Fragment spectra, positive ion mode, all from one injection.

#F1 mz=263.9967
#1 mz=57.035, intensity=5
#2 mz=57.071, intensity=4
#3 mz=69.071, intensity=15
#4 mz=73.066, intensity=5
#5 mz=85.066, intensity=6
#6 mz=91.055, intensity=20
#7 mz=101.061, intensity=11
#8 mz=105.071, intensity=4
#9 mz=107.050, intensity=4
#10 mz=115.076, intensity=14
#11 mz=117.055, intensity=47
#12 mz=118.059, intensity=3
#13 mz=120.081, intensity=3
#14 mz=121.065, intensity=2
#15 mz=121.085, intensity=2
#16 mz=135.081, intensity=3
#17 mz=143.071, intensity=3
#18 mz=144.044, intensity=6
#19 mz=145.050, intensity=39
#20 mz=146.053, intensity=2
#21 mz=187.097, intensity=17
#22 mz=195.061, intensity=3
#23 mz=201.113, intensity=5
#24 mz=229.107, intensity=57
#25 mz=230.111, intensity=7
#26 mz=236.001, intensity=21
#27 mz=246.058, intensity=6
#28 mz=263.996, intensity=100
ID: Low-mass fragments fit 57.035 C3H5O+. RT 417 s.

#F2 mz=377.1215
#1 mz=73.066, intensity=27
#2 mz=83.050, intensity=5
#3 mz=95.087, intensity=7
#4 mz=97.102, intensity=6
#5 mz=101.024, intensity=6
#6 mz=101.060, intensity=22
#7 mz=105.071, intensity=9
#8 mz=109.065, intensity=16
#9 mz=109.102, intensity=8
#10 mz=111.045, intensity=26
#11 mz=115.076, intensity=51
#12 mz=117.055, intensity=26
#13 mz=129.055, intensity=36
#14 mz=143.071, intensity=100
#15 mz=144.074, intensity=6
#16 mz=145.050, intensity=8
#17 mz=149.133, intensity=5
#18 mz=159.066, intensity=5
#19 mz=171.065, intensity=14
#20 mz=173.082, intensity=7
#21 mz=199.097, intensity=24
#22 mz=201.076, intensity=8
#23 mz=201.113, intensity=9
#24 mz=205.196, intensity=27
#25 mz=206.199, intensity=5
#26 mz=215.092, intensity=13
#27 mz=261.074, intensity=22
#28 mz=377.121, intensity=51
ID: Tentative formulas, best first: C19H21O8+ 0.39. Low-mass fragments fit 129.055 C6H9O3+, 117.055 C5H9O3+, 111.045 C6H7O2+, 109.102 C8H13+, 109.065 C7H9O+, 105.071 C8H9+, 101.060 C5H9O2+, 101.024 C4H5O3+, 97.102 C7H13+, 95.087 C7H11+, 73.066 C4H9O+. RT 418 s.

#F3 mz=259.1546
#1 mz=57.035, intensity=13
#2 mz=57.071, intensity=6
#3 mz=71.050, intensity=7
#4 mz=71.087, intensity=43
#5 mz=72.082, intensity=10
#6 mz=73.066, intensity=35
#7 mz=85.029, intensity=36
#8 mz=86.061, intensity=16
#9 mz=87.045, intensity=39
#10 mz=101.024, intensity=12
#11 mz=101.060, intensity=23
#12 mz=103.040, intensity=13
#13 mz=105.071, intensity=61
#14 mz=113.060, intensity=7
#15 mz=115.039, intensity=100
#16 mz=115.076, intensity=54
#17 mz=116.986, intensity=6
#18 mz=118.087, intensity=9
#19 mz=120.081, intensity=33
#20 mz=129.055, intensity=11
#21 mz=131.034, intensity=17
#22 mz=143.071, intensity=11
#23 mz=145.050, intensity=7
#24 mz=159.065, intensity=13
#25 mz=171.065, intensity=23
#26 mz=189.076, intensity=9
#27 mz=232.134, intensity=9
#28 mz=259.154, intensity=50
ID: Low-mass fragments fit 120.081 C8H10N+, 115.039 C5H7O3+, 103.040 C4H7O3+, 101.060 C5H9O2+, 101.024 C4H5O3+, 87.045 C4H7O2+, 86.061 C4H8NO+, 85.029 C4H5O2+, 73.066 C4H9O+, 72.082 C4H10N+, 71.087 C5H11+, 71.050 C4H7O+, 57.071 C4H9+. Commonly read as 120.081 (phenylalanine immonium), though other structures fit. RT 419 s.

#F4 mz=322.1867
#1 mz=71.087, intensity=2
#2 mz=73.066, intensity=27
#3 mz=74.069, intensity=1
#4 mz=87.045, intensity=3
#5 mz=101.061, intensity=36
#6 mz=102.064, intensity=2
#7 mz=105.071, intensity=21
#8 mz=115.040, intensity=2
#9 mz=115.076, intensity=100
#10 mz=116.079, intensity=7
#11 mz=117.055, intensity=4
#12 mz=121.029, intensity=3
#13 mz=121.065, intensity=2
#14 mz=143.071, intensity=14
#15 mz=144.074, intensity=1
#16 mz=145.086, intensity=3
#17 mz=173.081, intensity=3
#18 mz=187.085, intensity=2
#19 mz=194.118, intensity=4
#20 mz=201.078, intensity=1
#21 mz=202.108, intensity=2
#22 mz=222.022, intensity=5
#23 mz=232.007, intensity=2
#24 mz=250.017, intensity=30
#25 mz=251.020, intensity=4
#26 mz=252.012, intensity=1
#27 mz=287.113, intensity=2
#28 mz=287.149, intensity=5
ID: C14H28NO7+; most likely C14H24O7 as [M+NH4]+. No structure assigned. RT 419 s.
Annotated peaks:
287.149 C14H23O6+ (loss of H2O + NH3)
194.118 C11H16NO2+ (loss of C3H12O5)
115.076 C6H11O2+
105.071 C8H9+
101.061 C5H9O2+
73.066 C4H9O+

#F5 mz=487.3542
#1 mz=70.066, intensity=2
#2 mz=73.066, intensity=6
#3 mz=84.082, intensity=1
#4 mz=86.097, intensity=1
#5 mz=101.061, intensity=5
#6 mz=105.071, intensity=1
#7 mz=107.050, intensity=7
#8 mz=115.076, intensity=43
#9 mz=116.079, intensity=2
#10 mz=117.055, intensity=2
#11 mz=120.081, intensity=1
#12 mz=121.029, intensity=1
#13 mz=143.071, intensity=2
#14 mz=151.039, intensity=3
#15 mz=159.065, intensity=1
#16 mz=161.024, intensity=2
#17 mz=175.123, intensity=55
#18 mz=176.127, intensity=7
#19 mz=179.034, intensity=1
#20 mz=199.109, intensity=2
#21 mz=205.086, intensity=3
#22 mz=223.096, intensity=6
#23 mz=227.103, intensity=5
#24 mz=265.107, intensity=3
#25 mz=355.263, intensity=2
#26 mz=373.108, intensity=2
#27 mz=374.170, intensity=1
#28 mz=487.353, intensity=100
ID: Tentative formulas, best first: C29H47N2O4+ 0.18. Low-mass fragments fit 115.076 C6H11O2+, 107.050 C7H7O+, 101.061 C5H9O2+, 73.066 C4H9O+. RT 419 s.

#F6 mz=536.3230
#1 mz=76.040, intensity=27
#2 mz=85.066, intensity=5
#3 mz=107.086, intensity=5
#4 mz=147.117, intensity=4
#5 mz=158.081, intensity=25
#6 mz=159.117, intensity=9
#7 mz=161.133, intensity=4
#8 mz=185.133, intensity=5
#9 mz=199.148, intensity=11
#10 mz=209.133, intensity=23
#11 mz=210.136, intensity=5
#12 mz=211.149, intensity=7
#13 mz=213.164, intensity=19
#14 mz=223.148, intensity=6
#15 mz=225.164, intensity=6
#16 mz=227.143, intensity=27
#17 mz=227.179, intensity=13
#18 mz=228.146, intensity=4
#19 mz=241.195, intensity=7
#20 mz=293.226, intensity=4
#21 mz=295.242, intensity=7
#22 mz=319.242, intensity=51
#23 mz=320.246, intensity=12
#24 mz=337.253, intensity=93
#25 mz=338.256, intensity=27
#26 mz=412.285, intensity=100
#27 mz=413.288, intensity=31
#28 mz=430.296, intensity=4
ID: Low-mass fragments fit 159.117 C12H15+, 76.040 C2H6NO2+. RT 420 s.

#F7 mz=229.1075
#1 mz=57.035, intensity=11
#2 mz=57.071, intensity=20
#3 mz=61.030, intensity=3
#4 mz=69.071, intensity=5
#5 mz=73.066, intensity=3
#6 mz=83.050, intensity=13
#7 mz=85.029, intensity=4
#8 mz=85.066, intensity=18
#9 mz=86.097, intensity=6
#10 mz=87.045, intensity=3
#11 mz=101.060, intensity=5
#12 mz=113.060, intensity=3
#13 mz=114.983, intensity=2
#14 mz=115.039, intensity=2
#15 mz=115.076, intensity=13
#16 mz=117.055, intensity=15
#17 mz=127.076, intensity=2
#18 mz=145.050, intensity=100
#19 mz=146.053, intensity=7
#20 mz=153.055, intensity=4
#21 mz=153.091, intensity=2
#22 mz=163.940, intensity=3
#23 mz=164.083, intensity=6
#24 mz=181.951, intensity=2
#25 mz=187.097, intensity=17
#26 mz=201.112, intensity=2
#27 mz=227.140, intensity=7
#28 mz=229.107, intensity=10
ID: Tentative formulas, best first: C11H17O5+ 0.65. Top candidate: [M+H]+ of C11H16O5. Under C11H17O5+: fragment formulas: 187.097 C9H15O4+, 153.055 C8H9O3+, 145.050 C6H9O4+, 117.055 C5H9O3+, 115.076 C6H11O2+, 101.060 C5H9O2+, 85.066 C5H9O+, 85.029 C4H5O2+, 83.050 C5H7O+, 69.071 C5H9+, 57.071 C4H9+, 57.035 C3H5O+. Precursor loses C2H2O to 187.097, C6H10O4 to 83.050. RT 421 s.

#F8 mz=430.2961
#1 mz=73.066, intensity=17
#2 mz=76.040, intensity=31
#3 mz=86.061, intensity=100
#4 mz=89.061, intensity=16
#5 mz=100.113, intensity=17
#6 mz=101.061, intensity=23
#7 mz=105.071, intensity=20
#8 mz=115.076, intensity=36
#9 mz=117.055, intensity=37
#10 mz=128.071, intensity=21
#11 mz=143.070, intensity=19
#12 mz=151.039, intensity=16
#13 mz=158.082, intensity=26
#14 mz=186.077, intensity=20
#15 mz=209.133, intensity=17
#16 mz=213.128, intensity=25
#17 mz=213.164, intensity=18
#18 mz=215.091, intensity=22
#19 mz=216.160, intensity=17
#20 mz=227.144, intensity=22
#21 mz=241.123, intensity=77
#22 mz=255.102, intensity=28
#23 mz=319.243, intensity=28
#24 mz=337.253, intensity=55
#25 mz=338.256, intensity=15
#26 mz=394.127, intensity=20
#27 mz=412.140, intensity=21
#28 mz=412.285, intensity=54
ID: Tentatively glycocholic acid, CC(CCC(=O)NCC(=O)O)C1CCC2C3C(O)CC4CC(O)CCC4(C)C3CC(O)C12C or a related isomer (C26H43NO6, [M+H-2H2O]+). RT 421 s.
Annotated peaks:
412.285 C26H38NO3+ (loss of H2O)
337.253 C24H33O+ (loss of C2H7NO3)
319.243 C24H31+ (loss of C2H9NO4)
241.123 C16H17O2+ (loss of C10H23NO2)
227.144 C16H19O+
216.160 C11H22NO3+
213.164 C16H21+
213.128 C15H17O+
209.133 C16H17+
186.077 C8H12NO4+
158.082 C7H12NO3+
151.039 C8H7O3+
128.071 C6H10NO2+
117.055 C5H9O3+
115.076 C6H11O2+
105.071 C8H9+
101.061 C5H9O2+
100.113 C6H14N+
86.061 C4H8NO+
76.040 C2H6NO2+
73.066 C4H9O+

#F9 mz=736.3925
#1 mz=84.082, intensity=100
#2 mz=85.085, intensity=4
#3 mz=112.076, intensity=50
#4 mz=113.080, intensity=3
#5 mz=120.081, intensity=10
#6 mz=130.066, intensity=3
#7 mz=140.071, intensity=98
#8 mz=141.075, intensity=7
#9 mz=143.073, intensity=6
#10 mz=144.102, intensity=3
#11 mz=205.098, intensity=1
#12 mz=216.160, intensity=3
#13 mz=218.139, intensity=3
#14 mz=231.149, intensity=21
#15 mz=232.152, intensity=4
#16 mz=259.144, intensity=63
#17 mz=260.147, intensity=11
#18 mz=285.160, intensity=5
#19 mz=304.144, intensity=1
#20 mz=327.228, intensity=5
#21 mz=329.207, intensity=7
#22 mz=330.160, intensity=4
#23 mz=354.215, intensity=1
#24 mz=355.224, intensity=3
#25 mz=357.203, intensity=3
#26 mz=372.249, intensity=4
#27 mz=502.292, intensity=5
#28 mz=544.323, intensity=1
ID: Low-mass fragments fit 120.081 C8H10N+, 84.082 C5H10N+. Commonly read as 84.082 (lysine or pipecolate immonium), though other structures fit. RT 423 s.

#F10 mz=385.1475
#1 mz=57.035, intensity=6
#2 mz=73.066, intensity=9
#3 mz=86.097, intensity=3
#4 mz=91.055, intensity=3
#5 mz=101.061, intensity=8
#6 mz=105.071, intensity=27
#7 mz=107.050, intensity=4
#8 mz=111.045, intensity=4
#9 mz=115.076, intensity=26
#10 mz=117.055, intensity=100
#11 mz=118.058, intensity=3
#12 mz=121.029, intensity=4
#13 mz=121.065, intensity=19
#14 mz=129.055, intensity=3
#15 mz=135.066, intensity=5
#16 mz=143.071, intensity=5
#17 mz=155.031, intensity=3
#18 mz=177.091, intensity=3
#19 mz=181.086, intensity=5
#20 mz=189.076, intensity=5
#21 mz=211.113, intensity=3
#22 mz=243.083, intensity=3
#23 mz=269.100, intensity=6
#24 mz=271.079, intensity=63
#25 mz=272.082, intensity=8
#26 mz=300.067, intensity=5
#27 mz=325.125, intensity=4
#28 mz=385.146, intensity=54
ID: C16H26NaO9+; most likely C16H26O9 as [M+Na]+. No structure assigned. This ion alone may not settle the call. RT 423 s.
Annotated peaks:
385.146 C16H26NaO9+ precursor
271.079 C10H16NaO7+ (loss of C6H10O2)
269.100 C11H18NaO6+ (loss of C5H8O3)
189.076 C8H13O5+ (loss of C8H13NaO4)
181.086 C10H13O3+
135.066 C5H11O4+
121.065 C8H9O+
117.055 C5H9O3+
115.076 C6H11O2+
105.071 C8H9+
101.061 C5H9O2+
73.066 C4H9O+
57.035 C3H5O+

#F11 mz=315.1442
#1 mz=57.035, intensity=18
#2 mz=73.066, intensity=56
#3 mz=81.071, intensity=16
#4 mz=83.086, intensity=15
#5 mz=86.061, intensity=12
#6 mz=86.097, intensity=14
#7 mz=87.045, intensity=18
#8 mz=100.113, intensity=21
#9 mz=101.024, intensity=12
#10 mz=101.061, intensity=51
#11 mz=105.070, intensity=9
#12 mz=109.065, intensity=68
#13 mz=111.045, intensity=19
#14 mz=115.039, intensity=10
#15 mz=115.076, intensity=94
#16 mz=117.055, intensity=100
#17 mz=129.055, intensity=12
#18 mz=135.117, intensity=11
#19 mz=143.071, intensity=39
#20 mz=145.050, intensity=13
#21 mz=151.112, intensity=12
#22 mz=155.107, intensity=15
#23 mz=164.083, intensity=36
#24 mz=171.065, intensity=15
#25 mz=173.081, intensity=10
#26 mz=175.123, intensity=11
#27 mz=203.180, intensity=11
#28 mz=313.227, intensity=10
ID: Tentative formulas, best first: C16H19N4O3+ 0.29. Low-mass fragments fit 135.117 C10H15+, 129.055 C6H9O3+, 117.055 C5H9O3+, 115.039 C5H7O3+, 111.045 C6H7O2+, 109.065 C7H9O+, 105.070 C8H9+, 101.061 C5H9O2+, 101.024 C4H5O3+, 100.113 C6H14N+, 87.045 C4H7O2+, 86.097 C5H12N+, 86.061 C4H8NO+, 83.086 C6H11+, 81.071 C6H9+, 73.066 C4H9O+, 57.035 C3H5O+. RT 424 s.

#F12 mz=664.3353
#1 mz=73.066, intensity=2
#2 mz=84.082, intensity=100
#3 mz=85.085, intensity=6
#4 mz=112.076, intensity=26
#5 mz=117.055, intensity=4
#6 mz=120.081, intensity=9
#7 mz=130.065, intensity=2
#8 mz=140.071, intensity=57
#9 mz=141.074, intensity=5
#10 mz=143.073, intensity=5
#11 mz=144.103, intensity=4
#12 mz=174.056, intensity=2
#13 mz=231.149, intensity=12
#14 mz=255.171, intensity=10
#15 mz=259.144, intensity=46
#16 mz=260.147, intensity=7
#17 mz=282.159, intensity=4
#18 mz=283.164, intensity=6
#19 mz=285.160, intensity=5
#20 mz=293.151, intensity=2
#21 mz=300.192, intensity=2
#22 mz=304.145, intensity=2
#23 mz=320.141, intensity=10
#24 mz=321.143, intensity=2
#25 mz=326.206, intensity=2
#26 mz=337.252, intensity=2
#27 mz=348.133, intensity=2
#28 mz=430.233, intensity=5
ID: Low-mass fragments fit 120.081 C8H10N+, 84.082 C5H10N+. Commonly read as 84.082 (lysine or pipecolate immonium), though other structures fit. RT 424 s.

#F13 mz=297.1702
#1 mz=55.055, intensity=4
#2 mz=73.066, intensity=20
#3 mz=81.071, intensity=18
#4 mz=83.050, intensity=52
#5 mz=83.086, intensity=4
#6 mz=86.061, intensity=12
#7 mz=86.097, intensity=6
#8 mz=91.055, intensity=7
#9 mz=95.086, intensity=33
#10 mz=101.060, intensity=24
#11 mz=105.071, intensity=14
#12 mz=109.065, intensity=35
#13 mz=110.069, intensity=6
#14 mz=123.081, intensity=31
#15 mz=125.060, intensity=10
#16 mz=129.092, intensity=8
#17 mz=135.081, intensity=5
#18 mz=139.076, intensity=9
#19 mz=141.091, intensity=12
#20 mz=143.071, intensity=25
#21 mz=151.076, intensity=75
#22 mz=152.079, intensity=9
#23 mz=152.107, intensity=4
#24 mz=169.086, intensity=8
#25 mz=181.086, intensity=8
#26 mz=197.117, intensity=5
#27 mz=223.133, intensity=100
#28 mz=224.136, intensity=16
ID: Low-mass fragments fit 129.092 C7H13O2+, 125.060 C7H9O2+, 123.081 C8H11O+, 109.065 C7H9O+, 105.071 C8H9+, 101.060 C5H9O2+, 95.086 C7H11+, 91.055 C7H7+, 86.097 C5H12N+, 86.061 C4H8NO+, 83.050 C5H7O+, 81.071 C6H9+, 73.066 C4H9O+. RT 424 s.

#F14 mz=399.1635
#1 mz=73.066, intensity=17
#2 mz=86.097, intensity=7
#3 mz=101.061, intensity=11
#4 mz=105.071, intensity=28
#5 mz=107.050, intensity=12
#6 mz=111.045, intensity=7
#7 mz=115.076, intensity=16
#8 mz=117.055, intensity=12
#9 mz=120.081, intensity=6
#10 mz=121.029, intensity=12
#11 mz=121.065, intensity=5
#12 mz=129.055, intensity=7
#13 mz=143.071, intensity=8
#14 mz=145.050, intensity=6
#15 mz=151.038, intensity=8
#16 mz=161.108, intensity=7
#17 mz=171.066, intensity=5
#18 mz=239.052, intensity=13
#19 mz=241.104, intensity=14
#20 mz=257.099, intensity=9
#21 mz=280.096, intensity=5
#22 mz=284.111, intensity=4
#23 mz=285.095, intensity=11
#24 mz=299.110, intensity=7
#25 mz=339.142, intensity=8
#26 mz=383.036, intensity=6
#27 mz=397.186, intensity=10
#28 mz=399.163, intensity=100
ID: Low-mass fragments fit 161.108 C10H13N2+, 129.055 C6H9O3+, 120.081 C8H10N+, 117.055 C5H9O3+, 115.076 C6H11O2+, 111.045 C6H7O2+, 107.050 C7H7O+, 105.071 C8H9+, 101.061 C5H9O2+, 86.097 C5H12N+, 73.066 C4H9O+. Commonly read as 120.081 (phenylalanine immonium), 86.097 (leucine or isoleucine immonium), though other structures fit. RT 424 s.

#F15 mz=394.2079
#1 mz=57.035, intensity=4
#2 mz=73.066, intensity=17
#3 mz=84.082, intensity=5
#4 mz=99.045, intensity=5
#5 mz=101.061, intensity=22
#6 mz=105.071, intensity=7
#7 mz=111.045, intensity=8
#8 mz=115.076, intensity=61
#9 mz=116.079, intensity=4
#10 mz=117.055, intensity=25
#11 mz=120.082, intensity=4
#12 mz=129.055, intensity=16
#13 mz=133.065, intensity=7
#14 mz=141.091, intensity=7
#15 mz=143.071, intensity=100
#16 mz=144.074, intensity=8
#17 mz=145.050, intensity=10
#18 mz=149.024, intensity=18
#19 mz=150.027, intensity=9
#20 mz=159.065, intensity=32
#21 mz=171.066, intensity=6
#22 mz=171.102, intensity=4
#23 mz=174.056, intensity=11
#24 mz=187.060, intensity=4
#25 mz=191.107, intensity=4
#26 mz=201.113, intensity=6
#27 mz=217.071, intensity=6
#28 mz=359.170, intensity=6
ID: Best ion formula, uncertain: C17H32NO9+. RT 425 s.
Annotated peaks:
359.170 C17H27O8+ (loss of H2O + NH3)
217.071 C9H13O6+ (loss of C8H19NO3)
201.113 C10H17O4+ (loss of C7H15NO5)
191.107 C12H15O2+
187.060 C8H11O5+
174.056 C10H8NO2+
171.102 C9H15O3+
171.066 C8H11O4+
159.065 C7H11O4+
149.024 C8H5O3+
145.050 C6H9O4+
141.091 C8H13O2+
133.065 C9H9O+
129.055 C6H9O3+
117.055 C5H9O3+
115.076 C6H11O2+
111.045 C6H7O2+
105.071 C8H9+
101.061 C5H9O2+
99.045 C5H7O2+
73.066 C4H9O+

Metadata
Sample origin: Fusarium fujikuroi
Instrument: Q Exactive
Run details: treatment: unconditioned medium control; material: culture extract; medium: high-nitrogen ICI medium (60 mM NH4NO3)
Data set: Fusarium
Keywords: Co-Culture 10% ICI 100% ICI
